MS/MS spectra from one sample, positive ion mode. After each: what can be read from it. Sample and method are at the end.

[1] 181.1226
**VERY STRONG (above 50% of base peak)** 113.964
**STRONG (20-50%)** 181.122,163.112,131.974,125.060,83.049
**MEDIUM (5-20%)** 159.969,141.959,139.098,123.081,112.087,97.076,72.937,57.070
C11H17O2+; most likely C11H16O2 as [M+H]+. No structure assigned. Much of the strong signal is not assigned to this ion. Eluted at 7.1 min.

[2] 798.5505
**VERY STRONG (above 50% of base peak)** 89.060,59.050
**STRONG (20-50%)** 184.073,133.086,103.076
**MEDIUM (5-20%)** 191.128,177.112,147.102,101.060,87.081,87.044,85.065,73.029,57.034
Small ions: 147.102 C7H15O3+, 133.086 C6H13O3+, 103.076 C5H11O2+, 101.060 C5H9O2+, 89.060 C4H9O2+, 87.081 C5H11O+, 87.044 C4H7O2+, 85.065 C5H9O+, 73.029 C3H5O2+, 59.050 C3H7O+, 57.034 C3H5O+. Commonly read as 133.086 (polyethylene glycol unit), 89.060 (polyethylene glycol unit), though other structures fit. No formula scored well. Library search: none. Eluted at 7.1 min.

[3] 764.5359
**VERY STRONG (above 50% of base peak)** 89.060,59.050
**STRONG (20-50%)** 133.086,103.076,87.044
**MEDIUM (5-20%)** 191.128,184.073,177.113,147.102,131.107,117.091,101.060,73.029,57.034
Small ions: 147.102 C7H15O3+, 133.086 C6H13O3+, 131.107 C7H15O2+, 117.091 C6H13O2+, 103.076 C5H11O2+, 101.060 C5H9O2+, 89.060 C4H9O2+, 87.044 C4H7O2+, 73.029 C3H5O2+, 59.050 C3H7O+, 57.034 C3H5O+. Commonly read as 133.086 (polyethylene glycol unit), 89.060 (polyethylene glycol unit), though other structures fit. No formula scored well. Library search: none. Eluted at 7.1 min.

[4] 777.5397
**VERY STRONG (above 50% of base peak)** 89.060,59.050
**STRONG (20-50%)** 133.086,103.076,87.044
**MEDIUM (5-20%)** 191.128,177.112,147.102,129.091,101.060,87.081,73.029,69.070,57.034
Small ions: 147.102 C7H15O3+, 133.086 C6H13O3+, 129.091 C7H13O2+, 103.076 C5H11O2+, 101.060 C5H9O2+, 89.060 C4H9O2+, 87.081 C5H11O+, 87.044 C4H7O2+, 73.029 C3H5O2+, 69.070 C5H9+, 59.050 C3H7O+, 57.034 C3H5O+. Commonly read as 133.086 (polyethylene glycol unit), 89.060 (polyethylene glycol unit), though other structures fit. No formula scored well. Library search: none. Eluted at 7.1 min.

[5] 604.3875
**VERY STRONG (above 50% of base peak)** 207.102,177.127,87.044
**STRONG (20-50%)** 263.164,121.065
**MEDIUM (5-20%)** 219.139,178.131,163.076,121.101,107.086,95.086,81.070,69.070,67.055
Likely Cc1cc(CCC(=O)OCCOCCOCCOC(=O)CCc2cc(C)c(O)c(C(C)(C)C)c2)cc(C(C)(C)C)c1O (C34H50O8, [M+NH4]+). Likely class: Benzene and substituted derivatives. Confidence 0.81. Eluted at 7.1 min.
Structure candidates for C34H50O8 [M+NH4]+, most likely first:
- Cc1cc(CCC(=O)OCCOCCOCCOC(=O)CCc2cc(C)c(O)c(C(C)(C)C)c2)cc(C(C)(C)C)c1O: 0.81
- none of these: 0.19
Assigned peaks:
- m/z 67.055 C5H7+
- m/z 69.070 C5H9+
- m/z 81.070 C6H9+
- m/z 87.044 C4H7O2+
- m/z 95.086 C7H11+
- m/z 107.086 C8H11+
- m/z 121.065 C8H9O+
- m/z 163.076 C10H11O2+
- m/z 177.127 C12H17O+ from *Cc1cc(C)c(O)c(C(C)(C)C)c1
- m/z 207.102 C12H15O3+
- m/z 219.139 C14H19O2+ from *C(=O)CCc1cc(C)c(O)c(C(C)(C)C)c1
- m/z 263.164 C16H23O3+ from *CCOC(=O)CCc1cc(C)c(O)c(C(C)(C)C)c1

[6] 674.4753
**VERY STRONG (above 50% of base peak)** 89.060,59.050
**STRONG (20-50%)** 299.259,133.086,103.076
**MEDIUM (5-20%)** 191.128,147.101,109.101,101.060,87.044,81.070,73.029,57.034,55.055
Tentative formulas, best first: C36H69NO8P+ (score 0.80, explains 100%). If right, neutral C36H68NO8P, [M+H]+. Under C36H69NO8P+: fragment formulas: 299.259 C18H35O3+, 191.128 C9H19O4+, 147.101 C7H15O3+, 109.101 C8H13+, 103.076 C5H11O2+, 101.060 C5H9O2+, 87.044 C4H7O2+, 81.070 C6H9+, 73.029 C3H5O2+, 59.050 C3H7O+, 57.034 C3H5O+, 55.055 C4H7+. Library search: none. Eluted at 7.2 min.

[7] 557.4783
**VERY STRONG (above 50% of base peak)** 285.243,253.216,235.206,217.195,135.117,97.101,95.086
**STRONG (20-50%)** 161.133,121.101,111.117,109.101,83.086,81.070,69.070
Small ions: 161.133 C12H17+, 135.117 C10H15+, 111.117 C8H15+, 109.101 C8H13+, 97.101 C7H13+, 95.086 C7H11+, 83.086 C6H11+, 81.070 C6H9+, 69.070 C5H9+. No formula scored well. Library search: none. Eluted at 7.2 min.

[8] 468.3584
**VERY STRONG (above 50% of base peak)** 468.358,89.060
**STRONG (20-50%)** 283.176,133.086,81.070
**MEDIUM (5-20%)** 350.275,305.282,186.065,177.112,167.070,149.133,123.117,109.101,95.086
Small ions: 149.133 C11H17+, 133.086 C6H13O3+, 123.117 C9H15+, 109.101 C8H13+, 95.086 C7H11+, 89.060 C4H9O2+, 81.070 C6H9+. Commonly read as 133.086 (polyethylene glycol unit), 89.060 (polyethylene glycol unit), though other structures fit. No formula scored well. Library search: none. Eluted at 7.2 min.

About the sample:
Organism: Mus musculus
Instrument: Q Exactive
Preparation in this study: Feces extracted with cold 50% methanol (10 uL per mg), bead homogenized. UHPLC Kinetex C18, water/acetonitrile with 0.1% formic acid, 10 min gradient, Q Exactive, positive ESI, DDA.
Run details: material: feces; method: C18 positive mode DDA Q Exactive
Title: Maternal Infant Mouse Antibiotics
